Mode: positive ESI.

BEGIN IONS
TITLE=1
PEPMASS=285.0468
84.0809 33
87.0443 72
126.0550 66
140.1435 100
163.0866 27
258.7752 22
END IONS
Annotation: Low-mass fragments fit 126.0550 C6H8NO2+, 87.0443 C4H7O2+, 84.0809 C5H10N+. Commonly read as 84.0809 (lysine or pipecolate immonium), though other structures fit. Formula: undetermined. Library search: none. Retention 8.2 min. Energy setting: 50.

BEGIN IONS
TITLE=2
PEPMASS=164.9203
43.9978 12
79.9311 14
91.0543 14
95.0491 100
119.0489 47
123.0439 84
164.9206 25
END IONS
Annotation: Formula: undetermined. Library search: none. Retention 8.2 min. Energy setting: 50.

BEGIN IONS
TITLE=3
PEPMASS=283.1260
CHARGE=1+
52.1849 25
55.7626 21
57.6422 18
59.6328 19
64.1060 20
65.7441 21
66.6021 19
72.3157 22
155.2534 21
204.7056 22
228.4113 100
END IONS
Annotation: Ion formula C11H20N2NaO5+; adduct and structure open. A better scan would help confirm this. Much of the strong signal is not assigned to this ion. Retention 8.2 min. Energy setting: 50.

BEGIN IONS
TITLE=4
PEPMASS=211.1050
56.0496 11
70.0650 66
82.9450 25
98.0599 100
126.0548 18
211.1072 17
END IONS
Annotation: C8H16N2NaO3+; most likely C8H16N2O3 as [M+Na]+. No structure assigned. This ion alone may not settle the call. Confidence 0.83. The spectrum may be mixed. Retention 8.2 min. Energy setting: 50.
Peak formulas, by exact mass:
m/z 56.0496 C3H6N+ (C5H10NNaO3 lost)
m/z 70.0650 C4H8N+ (C4H8NNaO3 lost)
m/z 98.0599 C5H8NO+ (C3H8NNaO2 lost)
m/z 126.0548 C6H8NO2+ (C2H8NNaO lost)
m/z 211.1072 C8H16N2NaO3+ precursor

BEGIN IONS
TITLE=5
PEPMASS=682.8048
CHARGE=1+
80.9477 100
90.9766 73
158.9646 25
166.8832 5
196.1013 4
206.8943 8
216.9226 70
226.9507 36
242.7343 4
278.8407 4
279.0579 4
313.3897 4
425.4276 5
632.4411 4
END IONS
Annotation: Reads as inorganic or metal-containing ion. Confidence 0.80. Retention 8.3 min. Energy setting: 50.

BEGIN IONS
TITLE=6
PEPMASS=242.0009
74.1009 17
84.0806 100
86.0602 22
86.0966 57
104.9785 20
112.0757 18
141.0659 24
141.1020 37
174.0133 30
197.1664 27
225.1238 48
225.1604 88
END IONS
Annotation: Formula: undetermined. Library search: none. The spectrum may be mixed. Retention 8.3 min. Energy setting: 50.

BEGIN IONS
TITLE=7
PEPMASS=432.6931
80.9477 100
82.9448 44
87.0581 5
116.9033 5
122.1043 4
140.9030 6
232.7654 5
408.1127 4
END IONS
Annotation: Reads as inorganic or metal-containing ion. Confidence 0.80. Retention 8.4 min. Energy setting: 50.

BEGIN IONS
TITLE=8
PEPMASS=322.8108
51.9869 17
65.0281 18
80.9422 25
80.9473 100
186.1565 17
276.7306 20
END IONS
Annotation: Reads as inorganic or metal-containing ion. Confidence 0.65. Retention 8.4 min. Energy setting: 50.

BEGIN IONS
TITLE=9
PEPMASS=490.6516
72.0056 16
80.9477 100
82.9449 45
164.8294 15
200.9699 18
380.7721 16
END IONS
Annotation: Reads as inorganic or metal-containing ion. Confidence 0.65. Retention 8.4 min. Energy setting: 50.

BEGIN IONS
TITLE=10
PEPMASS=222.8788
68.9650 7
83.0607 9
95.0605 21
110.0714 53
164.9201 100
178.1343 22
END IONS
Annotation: Formula: undetermined. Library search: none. Retention 8.5 min. Energy setting: 50.

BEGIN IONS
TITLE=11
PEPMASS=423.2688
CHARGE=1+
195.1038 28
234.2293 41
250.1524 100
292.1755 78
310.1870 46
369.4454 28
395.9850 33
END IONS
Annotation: C18H36N6NaO4+; most likely C18H36N6O4 as [M+Na]+. No structure assigned. Class: Polypeptides. A better scan would help confirm this. Confidence 0.88. Retention 8.5 min. Energy setting: 50.
Peak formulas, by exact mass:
m/z 195.1038 C14H13N+•
m/z 234.2293 C10H28N5O+ (C8H8NNaO3 lost)
m/z 250.1524 C11H21N3NaO2+ (C7H15N3O2 lost)
m/z 310.1870 C14H24N5O3+ (C4H12NNaO lost)

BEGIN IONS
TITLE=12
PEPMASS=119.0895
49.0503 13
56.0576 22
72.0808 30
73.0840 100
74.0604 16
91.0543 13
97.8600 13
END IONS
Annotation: Neutral losses: CH2O2 to 73.0840. Formula: undetermined. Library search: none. Retention 8.6 min. Energy setting: 50.

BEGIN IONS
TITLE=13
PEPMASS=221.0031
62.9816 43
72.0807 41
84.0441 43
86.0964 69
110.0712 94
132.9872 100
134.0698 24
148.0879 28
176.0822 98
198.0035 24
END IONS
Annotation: Formula: undetermined. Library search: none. Retention 8.6 min. Energy setting: 50.

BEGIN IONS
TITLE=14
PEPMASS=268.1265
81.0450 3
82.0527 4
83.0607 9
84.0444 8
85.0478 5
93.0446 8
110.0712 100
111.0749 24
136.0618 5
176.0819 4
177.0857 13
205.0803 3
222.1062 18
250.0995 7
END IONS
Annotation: Tentative composition C10H19N3NaO4+. Possibly formed in the source. Confidence 0.85. The spectrum may be mixed. Retention 8.6 min. Energy setting: 50.
Peak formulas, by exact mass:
m/z 83.0607 C4H7N2+ (C6H12NNaO4 lost)
m/z 84.0444 C4H6NO+ (C6H13N2NaO3 lost)
m/z 93.0446 C5H5N2+ (C5H14NNaO4 lost)
m/z 110.0712 C5H8N3+ (C5H11NaO4 lost)
m/z 176.0819 C9H10N3O+ (CH9NaO3 lost)

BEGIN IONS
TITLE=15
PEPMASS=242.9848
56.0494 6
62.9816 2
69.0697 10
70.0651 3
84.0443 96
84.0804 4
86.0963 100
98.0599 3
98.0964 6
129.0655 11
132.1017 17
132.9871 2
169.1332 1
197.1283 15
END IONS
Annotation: Formula: undetermined. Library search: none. The spectrum may be mixed. Retention 8.6 min. Energy setting: 50.

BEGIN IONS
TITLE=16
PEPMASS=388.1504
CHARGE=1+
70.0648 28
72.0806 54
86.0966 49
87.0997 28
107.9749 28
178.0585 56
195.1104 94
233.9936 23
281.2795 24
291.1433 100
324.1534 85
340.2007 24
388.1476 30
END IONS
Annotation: Low-mass fragments fit 86.0966 C5H12N+, 72.0806 C4H10N+, 70.0648 C4H8N+. Commonly read as 86.0966 (leucine or isoleucine immonium), 70.0648 (proline immonium), though other structures fit. Formula: undetermined. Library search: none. Retention 8.7 min. Energy setting: 50.

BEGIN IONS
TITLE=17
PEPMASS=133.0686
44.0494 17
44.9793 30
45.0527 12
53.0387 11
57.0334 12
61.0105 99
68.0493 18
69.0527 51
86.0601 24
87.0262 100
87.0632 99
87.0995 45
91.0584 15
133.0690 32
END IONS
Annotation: Ion formula C5H10NO3+; adduct and structure open. What was isolated is the M+1 isotope of that ion. The spectrum may be mixed. Retention 8.8 min. Energy setting: 50.

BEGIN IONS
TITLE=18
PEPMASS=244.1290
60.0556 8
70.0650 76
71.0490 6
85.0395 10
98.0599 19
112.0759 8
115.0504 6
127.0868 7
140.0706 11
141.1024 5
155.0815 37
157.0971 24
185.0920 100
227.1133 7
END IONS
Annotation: Tentative composition C10H18N3O4+. Confidence 0.70. The spectrum may be mixed. Retention 9.0 min. Energy setting: 50.
Peak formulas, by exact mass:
m/z 70.0650 C4H8N+ (C6H10N2O4 lost)
m/z 71.0490 C4H7O+ (C6H11N3O3 lost)
m/z 85.0395 C3H5N2O+ (C7H13NO3 lost)
m/z 98.0599 C5H8NO+ (C5H10N2O3 lost)
m/z 112.0759 C6H10NO+ (C4H8N2O3 lost)
m/z 115.0504 C4H7N2O2+ (C6H11NO2 lost)
m/z 127.0868 C6H11N2O+ (C4H7NO3 lost)
m/z 140.0706 C7H10NO2+ (C3H8N2O2 lost)
m/z 141.1024 C7H13N2O+ (C3H5NO3 lost)
m/z 155.0815 C7H11N2O2+ (C3H7NO2 lost)
m/z 157.0971 C7H13N2O2+ (C3H5NO2 lost)
m/z 185.0920 C8H13N2O3+ (C2H5NO lost)

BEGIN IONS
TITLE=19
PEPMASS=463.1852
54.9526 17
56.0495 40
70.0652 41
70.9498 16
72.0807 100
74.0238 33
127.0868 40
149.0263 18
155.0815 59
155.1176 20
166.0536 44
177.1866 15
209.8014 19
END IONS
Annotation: Low-mass fragments fit 155.1176 C8H15N2O+, 155.0815 C7H11N2O2+, 127.0868 C6H11N2O+, 74.0238 C2H4NO2+, 72.0807 C4H10N+, 70.0652 C4H8N+, 56.0495 C3H6N+. Commonly read as 70.0652 (proline immonium), though other structures fit. Ranked ion formulas (unconfirmed): C18H31N4O8S+, score 0.18. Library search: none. Retention 9.3 min. Energy setting: 50.

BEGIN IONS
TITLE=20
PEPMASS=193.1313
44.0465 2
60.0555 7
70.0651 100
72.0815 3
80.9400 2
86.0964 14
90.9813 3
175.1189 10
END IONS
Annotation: Low-mass fragments fit 86.0964 C5H12N+, 70.0651 C4H8N+. Commonly read as 70.0651 (proline immonium), though other structures fit. Formula: undetermined. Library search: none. Retention 9.5 min. Energy setting: 50.

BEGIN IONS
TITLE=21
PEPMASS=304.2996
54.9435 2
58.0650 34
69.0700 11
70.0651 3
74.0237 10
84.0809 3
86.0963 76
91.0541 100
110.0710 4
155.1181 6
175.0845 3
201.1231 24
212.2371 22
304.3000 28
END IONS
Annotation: [M]+ of C21H38N; probably Benzododecinium, CCCCCCCCCCCC[N+](C)(C)Cc1ccccc1 or a near isomer. Class: Benzene and substituted derivatives. Confidence 0.89. The spectrum may be mixed. Retention 9.5 min. Energy setting: 50.
Ranked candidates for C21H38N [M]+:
89% Benzododecinium, CCCCCCCCCCCC[N+](C)(C)Cc1ccccc1
11% something else
Peak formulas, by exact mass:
m/z 58.0650 C3H8N+
m/z 69.0700 C5H9+
m/z 86.0963 C5H12N+
m/z 91.0541 C7H7+
m/z 212.2371 C14H30N+ (C7H8 lost)
m/z 304.3000 C21H38N+ precursor

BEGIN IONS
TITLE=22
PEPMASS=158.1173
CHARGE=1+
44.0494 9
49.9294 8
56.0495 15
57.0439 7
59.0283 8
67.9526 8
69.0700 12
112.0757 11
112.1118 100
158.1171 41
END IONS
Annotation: Neutral losses: CH2O2 to 112.1118, C2H6O to 112.0757. Low-mass fragments fit 112.1118 C7H14N+, 112.0757 C6H10NO+, 69.0700 C5H9+, 56.0495 C3H6N+, 44.0494 C2H6N+. Formula: undetermined. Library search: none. Retention 9.6 min. Energy setting: 50.

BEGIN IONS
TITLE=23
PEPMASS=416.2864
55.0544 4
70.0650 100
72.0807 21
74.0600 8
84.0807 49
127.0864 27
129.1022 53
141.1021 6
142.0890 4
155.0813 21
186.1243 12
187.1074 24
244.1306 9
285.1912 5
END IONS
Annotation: Tentative composition C19H38N5O5+. Confidence 0.53. The spectrum may be mixed. Retention 9.7 min. Energy setting: 50.
Peak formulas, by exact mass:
m/z 55.0544 C4H7+
m/z 70.0650 C4H8N+
m/z 72.0807 C4H10N+
m/z 74.0600 C3H8NO+
m/z 84.0807 C5H10N+
m/z 127.0864 C6H11N2O+
m/z 129.1022 C6H13N2O+
m/z 141.1021 C7H13N2O+
m/z 155.0813 C7H11N2O2+
m/z 186.1243 C8H16N3O2+
m/z 187.1074 C8H15N2O3+
m/z 285.1912 C13H25N4O3+ (C6H13NO2 lost)

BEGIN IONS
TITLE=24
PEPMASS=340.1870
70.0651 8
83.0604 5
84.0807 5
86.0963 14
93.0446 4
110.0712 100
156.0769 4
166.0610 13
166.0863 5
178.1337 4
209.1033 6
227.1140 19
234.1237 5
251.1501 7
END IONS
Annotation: Low-mass fragments fit 110.0712 C5H8N3+, 86.0963 C5H12N+, 84.0807 C5H10N+, 70.0651 C4H8N+. Commonly read as 110.0712 (histidine immonium), though other structures fit. Formula: undetermined. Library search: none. The spectrum may be mixed. Retention 9.7 min. Energy setting: 50.

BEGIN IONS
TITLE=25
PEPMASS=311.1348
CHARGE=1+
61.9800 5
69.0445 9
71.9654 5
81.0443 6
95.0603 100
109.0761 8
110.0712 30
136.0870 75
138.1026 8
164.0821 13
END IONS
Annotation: Tentative composition C13H19N4O5+. Confidence 0.85. Retention 9.8 min. Energy setting: 50.
Peak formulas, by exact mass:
m/z 69.0445 C3H5N2+
m/z 81.0443 C4H5N2+
m/z 95.0603 C5H7N2+
m/z 109.0761 C6H9N2+
m/z 110.0712 C5H8N3+
m/z 136.0870 C7H10N3+ (C6H9NO5 lost)
m/z 138.1026 C7H12N3+ (C6H7NO5 lost)
m/z 164.0821 C8H10N3O+ (C5H9NO4 lost)

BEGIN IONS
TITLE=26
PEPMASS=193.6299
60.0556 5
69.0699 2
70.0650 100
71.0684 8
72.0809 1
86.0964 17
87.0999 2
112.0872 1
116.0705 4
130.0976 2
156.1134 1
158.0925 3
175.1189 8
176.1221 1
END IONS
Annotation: Formula: undetermined. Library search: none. The spectrum may be mixed. Retention 9.9 min. Energy setting: 50.

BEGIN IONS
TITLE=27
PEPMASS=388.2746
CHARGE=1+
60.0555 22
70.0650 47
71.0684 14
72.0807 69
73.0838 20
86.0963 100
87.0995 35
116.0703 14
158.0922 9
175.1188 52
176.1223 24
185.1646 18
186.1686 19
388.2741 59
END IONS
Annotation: Tentatively VIR, CCC(C)C(NC(=O)C(N)C(C)C)C(=O)NC(CCCN=C(N)N)C(=O)O or a related isomer (C17H34N6O4, [M+H]+). Class: Polypeptides. What was isolated is the M+1 isotope of that ion. Confidence 0.52. Retention 9.9 min. Energy setting: 50.

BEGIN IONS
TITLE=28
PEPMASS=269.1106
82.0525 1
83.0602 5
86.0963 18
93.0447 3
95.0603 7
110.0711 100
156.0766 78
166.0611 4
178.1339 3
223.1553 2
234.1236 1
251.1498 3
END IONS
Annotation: Ion formula C10H18N2NaO5+; adduct and structure open. This ion alone may not settle the call. The spectrum may be mixed. Retention 10.0 min. Energy setting: 50.

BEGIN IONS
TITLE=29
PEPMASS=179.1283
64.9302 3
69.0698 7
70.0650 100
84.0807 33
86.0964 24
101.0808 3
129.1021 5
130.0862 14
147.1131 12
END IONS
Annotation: Low-mass fragments fit 147.1131 C6H15N2O2+, 86.0964 C5H12N+, 84.0807 C5H10N+, 70.0650 C4H8N+. Commonly read as 86.0964 (leucine or isoleucine immonium), 84.0807 (lysine or pipecolate immonium), 70.0650 (proline immonium), though other structures fit. Formula: undetermined. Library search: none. Retention 10.1 min. Energy setting: 50.

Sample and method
Mass spectrometer: Thermo Orbitrap Exploris 240
Sample: run type: pooled QC; material: Bacterial cells
Dataset: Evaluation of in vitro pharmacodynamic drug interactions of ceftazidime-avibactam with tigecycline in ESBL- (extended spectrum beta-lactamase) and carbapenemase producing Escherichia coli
